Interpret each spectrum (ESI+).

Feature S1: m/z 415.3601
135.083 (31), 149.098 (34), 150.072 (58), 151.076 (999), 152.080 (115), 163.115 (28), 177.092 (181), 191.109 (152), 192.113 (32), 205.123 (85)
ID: Ion formula probably C28H47O2+. Class: Prenol lipids. Confidence 0.87. Retention 10.3 min.
Peak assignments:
151.076 C9H11O2+
177.092 C11H13O2+
205.123 C13H17O2+
Structure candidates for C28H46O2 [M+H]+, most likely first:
CC(C)=CCCC(C)CCCC(C)CCCC1(C)CCc2cc(O)c(C)c(C)c2O1: 0.28
CC(C)=CCCC(C)CCCC(C)CCCC1(C)CCc2c(C)c(O)cc(C)c2O1: 0.13
other: 0.59

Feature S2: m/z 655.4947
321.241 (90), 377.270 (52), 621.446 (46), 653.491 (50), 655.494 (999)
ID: Ion formula probably C39H68NaO6+. This scan alone may not settle the call. Confidence 0.64. Retention 10.3 min.
Peak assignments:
321.241 C18H34NaO3+

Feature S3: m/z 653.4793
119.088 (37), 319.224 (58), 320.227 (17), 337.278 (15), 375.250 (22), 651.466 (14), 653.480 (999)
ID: Ion formula probably C39H66NaO6+. This ion alone may not settle the call. Retention 10.4 min.

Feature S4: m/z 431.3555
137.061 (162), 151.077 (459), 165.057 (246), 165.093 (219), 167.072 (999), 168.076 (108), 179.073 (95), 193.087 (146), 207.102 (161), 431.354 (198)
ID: C28H47O3+; most likely C28H46O3 as [M+H]+. No structure assigned. Confidence 0.72. Retention 10.6 min.
Peak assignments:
137.061 C8H9O2+
151.077 C9H11O2+
165.093 C10H13O2+
167.072 C9H11O3+
193.087 C11H13O3+
207.102 C12H15O3+
431.354 C28H47O3+ (precursor)
Structure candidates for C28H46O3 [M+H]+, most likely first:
CC1=C(C)C2=C(CCC(C)(CCCC(C)CCCC(C)CCCC(C)C)O2)C(=O)C1=O: 0.11
CC(=CCC1=C(O)C(C)=C(C)C(=O)C1=O)CCCC(C)CCCC(C)CCCC(C)C: 0.06
Cc1c(O)cc2c(c1C)OC(C)(CCCC(C)CCCC(C)CCCC(C)C)CC2=O: 0.05
Cc1c(O)cc2c(c1C=O)OC(C)(CCCC(C)CCCC(C)CCCC(C)C)CC2: 0.03
other: 0.75

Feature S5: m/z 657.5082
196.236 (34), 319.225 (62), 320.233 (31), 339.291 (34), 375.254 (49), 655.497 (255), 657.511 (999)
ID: The ion is C39H70NaO6+. Retention 10.7 min.

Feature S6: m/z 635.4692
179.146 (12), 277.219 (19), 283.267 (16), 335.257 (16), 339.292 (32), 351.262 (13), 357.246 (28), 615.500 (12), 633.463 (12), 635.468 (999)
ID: Ion formula probably C39H64NaO5+. Retention 10.9 min.
Peak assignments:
277.219 C18H29O2+
335.257 C19H36NaO3+
339.292 C21H39O3+
357.246 C23H33O3+

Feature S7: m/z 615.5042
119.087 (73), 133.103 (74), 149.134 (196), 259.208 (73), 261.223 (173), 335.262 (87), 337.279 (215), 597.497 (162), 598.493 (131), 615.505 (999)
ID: Precursor loses H2O to 597.497. Fragments with one fitting formula: 133.103 C10H13+. No formula scored well. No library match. Retention 11.2 min.

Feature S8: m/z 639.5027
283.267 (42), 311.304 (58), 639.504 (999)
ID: Ion formula probably C41H67O5+. This scan alone may not settle the call. Retention 11.5 min.

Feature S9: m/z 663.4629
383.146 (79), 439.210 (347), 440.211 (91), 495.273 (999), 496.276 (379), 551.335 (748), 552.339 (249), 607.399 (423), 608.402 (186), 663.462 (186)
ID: Ranked ion formulas (unconfirmed): C35H68O9P+, score 0.18. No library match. Retention 11.8 min.

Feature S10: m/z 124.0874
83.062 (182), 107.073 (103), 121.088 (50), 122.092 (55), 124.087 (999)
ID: The ion is C6H10N3+. This scan alone may not settle the call. Retention 13.1 min.

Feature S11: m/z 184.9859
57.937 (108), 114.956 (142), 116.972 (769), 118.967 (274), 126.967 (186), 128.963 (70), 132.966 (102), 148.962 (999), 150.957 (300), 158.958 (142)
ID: Likely inorganic or metal-containing ion. Confidence 0.80. Retention 13.2 min.

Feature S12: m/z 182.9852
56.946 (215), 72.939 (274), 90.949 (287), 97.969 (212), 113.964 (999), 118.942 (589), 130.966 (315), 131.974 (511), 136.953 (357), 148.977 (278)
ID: Likely inorganic or metal-containing ion. Confidence 0.80. Retention 13.6 min.

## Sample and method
Source given for the study: food metagenome
Acquired on: maXis
This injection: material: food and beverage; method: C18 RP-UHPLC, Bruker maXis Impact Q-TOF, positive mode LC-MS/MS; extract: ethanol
Title: Global Foodomics dataset 3500
